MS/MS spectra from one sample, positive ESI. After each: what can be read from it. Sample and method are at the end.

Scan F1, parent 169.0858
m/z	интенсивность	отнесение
79.055	0.08	C6H7+ (C3H6O3 lost)
81.070	0.34	C6H9+ (C3H4O3 lost)
85.065	0.11	C5H9O+ (C4H4O2 lost)
95.050	0.08	C6H7O+ (C3H6O2 lost)
95.086	0.18	C7H11+ (C2H2O3 lost)
99.044	0.16	C5H7O2+ (C4H6O lost)
105.070	0.08	C8H9+ (CH2O2 + H2O lost)
109.065	0.49	C7H9O+ (C2H4O2 lost)
109.101	0.05
111.044	0.05	C6H7O2+ (C3H6O lost)
123.081	0.35
127.075	1.00	C7H11O2+ (C2H2O lost)
133.065	0.05	C9H9O+ (2 H2O lost)
137.060	0.06	C8H9O2+ (CH4O lost)
141.091	0.31	C8H13O2+ (CO lost)
151.075	0.41	C9H11O2+ (H2O lost)
151.112	0.09
169.086	0.61	precursor
Composition C9H13O3+; not identified further. This scan alone may not settle the call. (p = 0.98). Eluted at 279 s.

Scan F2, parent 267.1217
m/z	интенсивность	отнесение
95.050	0.08	C6H7O+
99.045	0.10	C5H7O2+
105.070	0.07	C8H9+
109.065	0.09	C7H9O+
121.065	0.07	C8H9O+
125.060	0.07	C7H9O2+
147.080	0.07	C10H11O+
161.096	0.11	C11H13O+
175.112	0.08	C12H15O+ (H5NaO4 lost)
189.091	0.10	C12H13O2+ (H7NaO3 lost)
203.107	0.15
205.120	0.31	C11H18NaO2+ (CH2O3 lost)
207.101	0.12	C12H15O3+ (H5NaO2 lost)
221.117	0.15
231.102	0.12
249.112	0.27
249.149	0.07
267.121	1.00	precursor
Ion formula probably C12H20NaO5+. (p = 0.61). Eluted at 249 s.

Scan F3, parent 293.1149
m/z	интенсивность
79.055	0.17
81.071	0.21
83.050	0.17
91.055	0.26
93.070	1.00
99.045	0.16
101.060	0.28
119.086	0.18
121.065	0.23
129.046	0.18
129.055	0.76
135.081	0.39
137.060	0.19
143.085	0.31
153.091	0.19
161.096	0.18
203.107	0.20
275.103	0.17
Tentative formulas, best first: C12H22O6P+ (score 0.83, explains 88%); C17H18NaO3+ (score 0.12, explains 92%). Top candidate: [M+H]+ of C12H21O6P. Under C12H22O6P+: fragment formulas: 161.096 C11H13O+, 153.091 C9H13O2+, 143.085 C11H11+, 137.060 C8H9O2+, 129.055 C6H9O3+, 121.065 C8H9O+, 119.086 C9H11+, 101.060 C5H9O2+, 99.045 C5H7O2+, 93.070 C7H9+, 91.055 C7H7+, 83.050 C5H7O+, 81.071 C6H9+, 79.055 C6H7+. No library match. Eluted at 245 s.

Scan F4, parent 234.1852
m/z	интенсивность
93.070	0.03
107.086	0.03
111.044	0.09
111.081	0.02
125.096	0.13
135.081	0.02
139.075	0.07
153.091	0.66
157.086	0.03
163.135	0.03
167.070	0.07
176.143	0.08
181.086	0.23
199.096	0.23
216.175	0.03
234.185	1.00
C15H24NO+; most likely C15H23NO as [M+H]+. No structure assigned. Much of the strong signal is not assigned to this ion. Eluted at 244 s.

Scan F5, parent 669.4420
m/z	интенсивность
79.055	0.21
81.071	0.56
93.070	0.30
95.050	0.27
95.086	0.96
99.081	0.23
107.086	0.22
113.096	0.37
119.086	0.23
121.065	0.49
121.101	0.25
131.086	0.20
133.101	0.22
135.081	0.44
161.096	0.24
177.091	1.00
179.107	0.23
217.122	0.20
Tentative formulas, best first: C33H65O13+ (score 0.62, explains 96%). Top candidate: [M+H]+ of C33H64O13. Under C33H65O13+: peaks explained: 217.122 C14H17O2+, 179.107 C11H15O2+, 177.091 C11H13O2+, 161.096 C11H13O+, 131.086 C10H11+, 121.065 C8H9O+, 119.086 C9H11+, 113.096 C7H13O+, 107.086 C8H11+, 99.081 C6H11O+, 95.086 C7H11+, 95.050 C6H7O+, 93.070 C7H9+, 81.071 C6H9+, 79.055 C6H7+. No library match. Eluted at 256 s.

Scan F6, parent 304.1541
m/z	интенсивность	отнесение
82.066	0.13	C5H8N+
99.045	0.06	C5H7O2+
105.034	0.06	C7H5O+
108.081	0.04	C7H10N+
109.065	0.04	C7H9O+
113.060	0.05	C6H9O2+
123.081	0.04
125.060	0.05	C7H9O2+
150.091	0.07	C9H12NO+
182.118	1.00	C10H16NO2+
187.112	0.05	C13H15O+
205.122	0.11	C13H17O2+ (C4H5NO2 lost)
223.133	0.07	C13H19O3+ (C4H3NO lost)
233.117	0.17	C14H17O3+ (C3H5NO lost)
251.128	0.23	C14H19O4+ (C3H3N lost)
269.102	0.04
269.138	0.11
304.154	0.63	precursor
Likely Cocaine, COC(=O)C1C(OC(=O)c2ccccc2)CC2CCC1N2C or a close isomer (C17H21NO4, [M+H]+). (p = 0.74). Eluted at 286 s.
Chance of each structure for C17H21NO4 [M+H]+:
  Cocaine, COC(=O)C1C(OC(=O)c2ccccc2)CC2CCC1N2C (0.37)
  COC(=O)C1(OC(=O)c2ccccc2)CC2CCC(C1)N2C (0.05)
  something else (0.58)

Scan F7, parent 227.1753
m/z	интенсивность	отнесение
95.050	0.16	C6H7O+
99.045	0.19	C5H7O2+
100.112	1.00	C6H14N+
107.086	0.16	C8H11+
109.065	0.16	C7H9O+
121.101	0.16
141.115	0.37
149.096	0.27
163.112	0.23	C11H15O+ (CH8N2O lost)
167.070	0.23
181.086	0.16
182.154	0.23	C11H20NO+ (CH3NO lost)
191.107	0.36
199.180	0.19	C11H23N2O+ (CO lost)
209.117	0.33
209.165	0.18	C12H21N2O+ (H2O lost)
213.178	0.48
227.175	0.22	precursor
Ion formula probably C12H23N2O2+. (p = 0.89). Eluted at 270 s.

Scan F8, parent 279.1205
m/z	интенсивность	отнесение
93.070	0.02	C7H9+
95.050	0.03	C6H7O+
95.086	0.03	C7H11+
99.045	0.04	C5H7O2+
109.065	0.03	C7H9O+
123.081	0.03
163.075	0.03	C10H11O2+
173.096	0.03	C12H13O+
201.091	0.03	C13H13O2+ (H7NaO3 lost)
215.107	0.04
219.056	0.04
219.101	0.05	C13H15O3+ (H5NaO2 lost)
233.117	0.05
247.116	0.11
261.075	0.03
261.111	0.06
261.148	0.03
279.120	1.00	precursor
Composition C13H20NaO5+; not identified further. Another ion of the same compound would help confirm this. (p = 0.97). Eluted at 265 s.

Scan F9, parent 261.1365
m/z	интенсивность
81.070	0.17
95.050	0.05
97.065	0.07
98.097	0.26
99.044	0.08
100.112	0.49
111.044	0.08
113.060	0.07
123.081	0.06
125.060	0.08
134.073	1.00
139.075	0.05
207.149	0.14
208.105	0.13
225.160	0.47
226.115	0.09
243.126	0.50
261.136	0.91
Neutral losses: H2O to 243.126, HCl to 225.160. Low-mass fragments fit 125.060 C7H9O2+, 113.060 C6H9O2+, 111.044 C6H7O2+, 100.112 C6H14N+, 99.044 C5H7O2+, 98.097 C6H12N+, 97.065 C6H9O+, 95.050 C6H7O+, 81.070 C6H9+. Tentative formulas, best first: C12H22ClN2O2+ (score 0.15, explains 83%). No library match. Eluted at 215 s.

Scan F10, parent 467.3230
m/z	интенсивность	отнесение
96.081	0.48	C6H10N+
97.065	0.20	C6H9O+
100.113	0.13	C6H14N+
111.044	0.04
128.071	0.08	C6H10NO2+
182.154	0.11	C11H20NO+
205.134	0.04	C12H17N2O+
209.165	0.14	C12H21N2O+
210.149	0.57	C12H20NO2+
224.128	0.04
227.175	0.12	C12H23N2O2+
228.159	0.05	C12H22NO3+
244.202	0.04
336.228	0.10	C18H30N3O3+
337.212	0.20	C18H29N2O4+
354.239	0.43	C18H32N3O4+
449.312	1.00	C24H41N4O4+ (H2O lost)
467.323	0.21	precursor
C24H43N4O5+; most likely C24H42N4O5 as [M+H]+. No structure assigned. (p = 0.89). Eluted at 243 s.

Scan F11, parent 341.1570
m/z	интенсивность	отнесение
89.060	0.01	C4H9O2+
93.070	0.01
95.050	0.01	C6H7O+
99.045	0.02	C5H7O2+
109.065	0.01	C7H9O+
111.044	0.01
135.081	0.01
137.060	0.01
151.075	0.01	C9H11O2+
249.110	0.02	C12H18NaO4+ (C3H8O3 lost)
277.107	0.01
281.136	0.04	C13H22NaO5+ (C2H4O2 lost)
295.116	0.01
305.138	0.01
309.131	0.30	C14H22NaO6+ (CH4O lost)
323.110	0.02
323.148	0.01	C15H24NaO6+ (H2O lost)
341.157	1.00	precursor
Ion formula probably C15H26NaO7+. (p = 0.75). Eluted at 226 s.

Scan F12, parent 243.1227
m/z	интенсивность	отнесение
99.044	0.23	C5H7O2+
102.092	0.69
109.065	0.29	C7H9O+
111.044	0.23	C6H7O2+
119.086	0.39	C9H11+
123.117	0.23	C9H15+
133.101	0.28
137.096	0.25	C9H13O+
147.080	0.29	C10H11O+ (C2H8O4 lost)
151.075	0.29	C9H11O2+ (C3H8O3 lost)
161.096	0.56	C11H13O+ (CH6O4 lost)
165.091	1.00	C10H13O2+ (C2H6O3 lost)
167.070	0.22	C9H11O3+ (C3H8O2 lost)
179.107	0.94	C11H15O2+ (CH2O2 + H2O lost)
189.091	0.31	C12H13O2+ (3 H2O lost)
197.117	0.21	C11H17O3+ (CH2O2 lost)
207.102	0.69	C12H15O3+ (2 H2O lost)
225.112	0.56	C12H17O4+ (H2O lost)
C12H19O5+; most likely C12H18O5 as [M+H]+. No structure assigned. (p = 0.88). Eluted at 245 s.

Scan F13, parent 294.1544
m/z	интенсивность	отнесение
87.045	1.00	C4H7O2+
105.055	0.32	C4H9O3+
155.070	0.30	C8H11O3+
173.081	0.29	C8H13O4+
191.091	0.22	C8H15O5+
259.117	0.06	C12H19O6+ (H2O + NH3 lost)
Tentatively 3R-[3R-(3R-Hydroxybutyryloxy)-butyryloxy)buteric acid, CC(O)CC(=O)OC(C)CC(=O)OC(C)CC(=O)O (C12H20O7, [M+NH4]+). (p = 0.70). Eluted at 295 s.
Chance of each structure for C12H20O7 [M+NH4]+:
  3R-[3R-(3R-Hydroxybutyryloxy)-butyryloxy)buteric acid, CC(O)CC(=O)OC(C)CC(=O)OC(C)CC(=O)O (0.70)
  something else (0.30)

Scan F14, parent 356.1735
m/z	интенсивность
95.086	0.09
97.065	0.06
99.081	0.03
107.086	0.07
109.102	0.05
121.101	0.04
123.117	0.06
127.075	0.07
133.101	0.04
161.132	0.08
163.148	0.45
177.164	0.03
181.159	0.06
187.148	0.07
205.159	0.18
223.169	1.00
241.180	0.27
Low-mass fragments fit 163.148 C12H19+, 161.132 C12H17+, 127.075 C7H11O2+, 123.117 C9H15+, 109.102 C8H13+, 107.086 C8H11+, 97.065 C6H9O+, 95.086 C7H11+. Tentative formulas, best first: C17H27ClN3O3+ (score 0.08, explains 100%). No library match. Eluted at 289 s.

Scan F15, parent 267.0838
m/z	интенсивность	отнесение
95.050	0.07	C6H7O+
99.045	0.05	C5H7O2+
103.076	0.09	C5H11O2+
109.065	0.04	C7H9O+
121.065	0.04	C8H9O+
147.081	0.04	C10H11O+
151.075	0.05	C9H11O2+
153.055	0.05	C8H9O3+
161.096	0.06
175.112	0.04
189.091	0.06
203.107	0.09
205.120	0.07
207.101	0.06
221.117	0.07
231.102	0.07
249.112	0.13
267.084	1.00	precursor
Ion formula probably C11H16NaO6+. (p = 0.60). Eluted at 229 s.

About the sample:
Study organism: Lingulodinium
Mass spectrometer: Q Exactive
Study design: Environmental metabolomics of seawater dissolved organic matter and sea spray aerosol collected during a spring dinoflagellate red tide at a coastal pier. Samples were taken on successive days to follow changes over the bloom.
Method: positive mode
Setting: coastal pier, red tide bloom
Material: sea spray aerosol (PPL extracted)
Project: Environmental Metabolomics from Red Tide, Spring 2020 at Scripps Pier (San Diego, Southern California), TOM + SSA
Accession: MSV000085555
